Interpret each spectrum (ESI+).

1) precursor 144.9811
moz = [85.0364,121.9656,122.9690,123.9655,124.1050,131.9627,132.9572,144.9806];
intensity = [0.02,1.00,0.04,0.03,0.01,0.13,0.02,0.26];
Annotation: Reads as inorganic or metal-containing ion. Elutes at 9.1 min.

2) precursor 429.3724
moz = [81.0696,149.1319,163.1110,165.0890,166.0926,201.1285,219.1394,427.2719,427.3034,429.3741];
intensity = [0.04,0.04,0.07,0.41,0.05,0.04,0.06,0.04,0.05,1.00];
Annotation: Low-mass fragments fit 163.1110 C11H15O+, 149.1319 C11H17+, 81.0696 C6H9+. No formula scored well. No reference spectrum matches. Elutes at 9.1 min.

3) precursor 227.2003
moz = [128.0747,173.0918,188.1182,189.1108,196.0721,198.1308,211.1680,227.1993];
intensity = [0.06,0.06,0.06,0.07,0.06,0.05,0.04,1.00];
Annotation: The ion is C14H27O2+. This scan alone may not settle the call. Elutes at 9.1 min.

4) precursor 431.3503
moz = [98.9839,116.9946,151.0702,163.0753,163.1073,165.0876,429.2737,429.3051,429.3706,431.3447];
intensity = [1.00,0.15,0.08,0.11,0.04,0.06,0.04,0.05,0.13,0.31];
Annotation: The ion is C28H47O3+. This scan alone may not settle the call. Much of the strong signal is not assigned to this ion. Elutes at 9.1 min.

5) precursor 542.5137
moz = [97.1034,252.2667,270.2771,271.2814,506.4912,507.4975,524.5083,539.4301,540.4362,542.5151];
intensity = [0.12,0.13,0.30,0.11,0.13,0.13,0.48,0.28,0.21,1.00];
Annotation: The ion is C33H68NO4+. Elutes at 9.1 min.

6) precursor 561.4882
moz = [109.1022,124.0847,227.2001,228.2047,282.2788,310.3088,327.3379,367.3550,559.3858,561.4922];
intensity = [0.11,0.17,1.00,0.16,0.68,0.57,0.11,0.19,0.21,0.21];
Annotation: Ion formula probably C36H65O4+. This scan alone may not settle the call. Elutes at 9.2 min.

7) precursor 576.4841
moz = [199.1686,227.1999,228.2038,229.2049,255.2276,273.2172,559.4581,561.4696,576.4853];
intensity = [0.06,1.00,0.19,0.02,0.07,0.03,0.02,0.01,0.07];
ann = ["C12H23O2+","C14H27O2+","","","","","","","C32H66NO7+ (precursor)"]
Annotation: Tentatively CCCCCCCCCCCC(=O)OCCOCCOCCOCCOC(=O)CCCCCCCCCCC or a related isomer (C32H62O7, [M+NH4]+). Class: Glycerolipids. Elutes at 9.2 min.
Possible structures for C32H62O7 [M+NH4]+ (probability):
  CCCCCCCCCCCC(=O)OCCOCCOCCOCCOC(=O)CCCCCCCCCCC 0.66
  not listed 0.34

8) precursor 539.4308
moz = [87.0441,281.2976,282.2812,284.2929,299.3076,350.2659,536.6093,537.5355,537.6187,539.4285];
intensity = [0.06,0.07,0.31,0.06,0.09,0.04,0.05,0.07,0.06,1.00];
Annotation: Ion formula probably C32H59O6+. This spectrum alone may not be enough to confirm it. Elutes at 9.2 min.

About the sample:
Sample origin: Homo sapiens
Instrument: maXis
Study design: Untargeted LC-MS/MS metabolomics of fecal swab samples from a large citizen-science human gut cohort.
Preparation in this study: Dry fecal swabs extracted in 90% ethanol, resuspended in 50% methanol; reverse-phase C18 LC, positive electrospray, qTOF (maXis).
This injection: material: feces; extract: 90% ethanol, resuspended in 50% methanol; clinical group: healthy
Data set: AmericanGut3K dataset
